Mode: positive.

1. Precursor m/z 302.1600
{"data": [[95.086, 0.57, "C7H11+"], [97.065, 0.38, "C6H9O+"], [99.044, 0.26, "C5H7O2+"], [101.060, 0.46, "C5H9O2+"], [109.101, 0.26, "C8H13+"], [125.060, 0.36, "C7H9O2+"], [137.096, 0.26, "C9H13O+"], [148.060, 0.36, "C5H10NO4+"], [155.107, 1.00, "C9H15O2+"], [223.133, 0.27, "C13H19O3+ loss of CH5NO3"]]}
-> C14H24NO6+; most likely C14H23NO6 as [M+H]+. No structure assigned. Class: Carboxylic acids and derivatives. Retention 148 s.

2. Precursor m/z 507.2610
{"data": [[99.044, 0.34, "C5H7O2+"], [109.065, 0.28, "C7H9O+"], [123.080, 0.29, "C8H11O+"], [125.096, 0.44, "C8H13O+"], [153.091, 0.31, "C9H13O2+"], [165.091, 0.33, "C10H13O2+"], [209.081, 0.34, "C11H13O4+"], [245.138, 0.29, "C12H21O5+"], [251.126, 0.28], [507.256, 1.00, "C27H39O9+ precursor"]]}
-> C27H39O9+; most likely C27H38O9 as [M+H]+. No structure assigned. This scan alone may not settle the call. Retention 161 s.
Possible structures for C27H38O9 [M+H]+ (probability): 11-Hydroxyprogesterone 11-glucuronide, CC(=O)C1CCC2C3CCC4=CC(=O)CCC4(C)C3C(OC3OC(C(=O)O)C(O)C(O)C3O)CC12C 0.19; none of these 0.81

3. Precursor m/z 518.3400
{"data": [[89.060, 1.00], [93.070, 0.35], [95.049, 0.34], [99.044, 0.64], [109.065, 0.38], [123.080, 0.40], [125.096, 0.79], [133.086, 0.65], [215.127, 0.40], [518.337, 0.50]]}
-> Low-mass fragments fit 93.070 C7H9+, 89.060 C4H9O2+. Often a marker: 89.060 (polyethylene glycol unit); isomers are possible. Retention 164 s.

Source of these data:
Species: Homo sapiens
MS platform: Q Exactive
Material: oral cavity swab
Extract: ethanol-water (9:1)
Method: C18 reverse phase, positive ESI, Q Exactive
Time: day 3
